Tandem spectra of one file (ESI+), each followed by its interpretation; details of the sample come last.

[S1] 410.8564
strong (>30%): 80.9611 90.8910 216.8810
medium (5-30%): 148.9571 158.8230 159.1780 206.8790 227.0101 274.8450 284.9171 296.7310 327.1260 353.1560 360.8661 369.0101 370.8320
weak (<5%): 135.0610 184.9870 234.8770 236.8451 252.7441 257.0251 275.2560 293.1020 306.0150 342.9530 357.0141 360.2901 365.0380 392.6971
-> Likely inorganic or metal-containing ion. Confidence 0.65. Retention 361 s.

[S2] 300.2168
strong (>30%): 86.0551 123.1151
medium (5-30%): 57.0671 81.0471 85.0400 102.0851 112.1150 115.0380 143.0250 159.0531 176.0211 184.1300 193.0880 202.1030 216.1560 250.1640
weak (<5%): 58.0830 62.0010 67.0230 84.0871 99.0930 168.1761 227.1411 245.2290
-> Best ion formula, uncertain: C16H30NO4+. Some main peaks are unassigned, so the spectrum may be mixed. Retention 361 s.

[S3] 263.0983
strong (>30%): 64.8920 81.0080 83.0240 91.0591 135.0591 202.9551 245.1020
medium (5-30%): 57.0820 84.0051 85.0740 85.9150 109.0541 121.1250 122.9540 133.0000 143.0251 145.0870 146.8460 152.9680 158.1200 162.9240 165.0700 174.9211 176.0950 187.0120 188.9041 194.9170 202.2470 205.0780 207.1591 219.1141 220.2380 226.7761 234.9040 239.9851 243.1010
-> Not annotated. Retention 362 s.

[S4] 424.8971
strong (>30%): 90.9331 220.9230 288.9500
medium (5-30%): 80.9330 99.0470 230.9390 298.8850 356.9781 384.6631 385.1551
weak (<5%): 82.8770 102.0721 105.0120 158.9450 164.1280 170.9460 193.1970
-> Likely inorganic or metal-containing ion. Confidence 0.65. Retention 361 s.

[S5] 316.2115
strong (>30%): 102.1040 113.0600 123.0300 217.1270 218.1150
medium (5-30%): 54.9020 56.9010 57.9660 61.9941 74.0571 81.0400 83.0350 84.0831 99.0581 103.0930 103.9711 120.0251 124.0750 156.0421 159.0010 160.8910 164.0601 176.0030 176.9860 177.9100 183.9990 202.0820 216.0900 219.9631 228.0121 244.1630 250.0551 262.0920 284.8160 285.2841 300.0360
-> Best ion formula, uncertain: C16H30NO5+. Retention 360 s.

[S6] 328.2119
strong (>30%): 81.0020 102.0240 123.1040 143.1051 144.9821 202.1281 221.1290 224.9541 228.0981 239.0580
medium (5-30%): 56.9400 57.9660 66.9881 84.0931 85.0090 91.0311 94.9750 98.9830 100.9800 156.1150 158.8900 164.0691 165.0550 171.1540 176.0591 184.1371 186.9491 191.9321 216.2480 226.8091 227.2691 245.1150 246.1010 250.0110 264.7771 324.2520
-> Best ion formula, uncertain: C17H30NO5+. A better scan would help confirm this. Some main peaks are unassigned, so the spectrum may be mixed. Retention 362 s.

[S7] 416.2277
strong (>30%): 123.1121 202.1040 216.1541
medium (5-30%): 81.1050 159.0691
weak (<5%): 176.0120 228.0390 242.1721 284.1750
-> Best ion formula, uncertain: C20H34NO8+. A better scan would help confirm this. Some main peaks are unassigned, so the spectrum may be mixed. Retention 363 s.

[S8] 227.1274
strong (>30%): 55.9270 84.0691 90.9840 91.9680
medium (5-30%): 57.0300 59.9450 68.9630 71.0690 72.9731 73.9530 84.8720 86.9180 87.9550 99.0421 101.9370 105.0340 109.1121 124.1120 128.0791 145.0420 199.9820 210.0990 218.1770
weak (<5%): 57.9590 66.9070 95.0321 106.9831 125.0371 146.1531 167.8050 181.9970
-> Losses from the precursor: NH3 to 210.0990. Retention 363 s.

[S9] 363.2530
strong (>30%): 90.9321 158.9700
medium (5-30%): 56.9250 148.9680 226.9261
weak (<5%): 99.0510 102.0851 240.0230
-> Best ion formula, uncertain: C22H35O4+. A better scan would help confirm this. Some main peaks are unassigned, so the spectrum may be mixed. Retention 361 s.

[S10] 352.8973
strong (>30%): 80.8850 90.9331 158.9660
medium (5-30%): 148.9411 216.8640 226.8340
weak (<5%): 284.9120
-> Likely inorganic or metal-containing ion. Confidence 0.65. Retention 363 s.

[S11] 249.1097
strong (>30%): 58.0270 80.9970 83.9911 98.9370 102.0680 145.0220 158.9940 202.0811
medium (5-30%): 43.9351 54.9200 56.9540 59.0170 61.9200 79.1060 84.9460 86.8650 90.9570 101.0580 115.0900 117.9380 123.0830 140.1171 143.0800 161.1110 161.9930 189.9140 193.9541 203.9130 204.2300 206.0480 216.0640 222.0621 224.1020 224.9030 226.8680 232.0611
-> Best ion formula, uncertain: C12H18NaO4+. Some main peaks are unassigned, so the spectrum may be mixed. Retention 361 s.

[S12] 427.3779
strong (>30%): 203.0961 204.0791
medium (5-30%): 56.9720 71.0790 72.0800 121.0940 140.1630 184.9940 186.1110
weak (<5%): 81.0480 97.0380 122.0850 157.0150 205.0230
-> Composition C26H51O4+; not identified further. A better scan would help confirm this. Some main peaks are unassigned, so the spectrum may be mixed. Retention 362 s.

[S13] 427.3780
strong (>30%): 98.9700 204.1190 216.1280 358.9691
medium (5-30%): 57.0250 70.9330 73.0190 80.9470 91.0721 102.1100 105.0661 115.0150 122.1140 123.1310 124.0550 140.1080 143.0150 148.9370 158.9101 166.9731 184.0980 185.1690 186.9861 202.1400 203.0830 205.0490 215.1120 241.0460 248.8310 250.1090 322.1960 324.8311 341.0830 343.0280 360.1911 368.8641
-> Composition C26H51O4+; not identified further. A better scan would help confirm this. Some main peaks are unassigned, so the spectrum may be mixed. Retention 364 s.

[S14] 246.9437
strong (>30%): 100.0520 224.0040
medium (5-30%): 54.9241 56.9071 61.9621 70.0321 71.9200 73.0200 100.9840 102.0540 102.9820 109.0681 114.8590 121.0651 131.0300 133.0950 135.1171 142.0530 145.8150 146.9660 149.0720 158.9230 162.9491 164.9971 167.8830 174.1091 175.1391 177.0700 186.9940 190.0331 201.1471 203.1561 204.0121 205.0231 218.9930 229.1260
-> Unassigned. Retention 362 s.

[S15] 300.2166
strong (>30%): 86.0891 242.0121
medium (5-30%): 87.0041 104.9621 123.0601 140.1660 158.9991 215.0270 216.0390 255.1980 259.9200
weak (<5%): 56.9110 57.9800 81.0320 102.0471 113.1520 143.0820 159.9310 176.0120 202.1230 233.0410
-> Best ion formula, uncertain: C16H30NO4+. A better scan would help confirm this. Some main peaks are unassigned, so the spectrum may be mixed. Retention 362 s.

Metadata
Sample origin: Homo sapiens
Instrument: Orbitrap Eclipse
Sample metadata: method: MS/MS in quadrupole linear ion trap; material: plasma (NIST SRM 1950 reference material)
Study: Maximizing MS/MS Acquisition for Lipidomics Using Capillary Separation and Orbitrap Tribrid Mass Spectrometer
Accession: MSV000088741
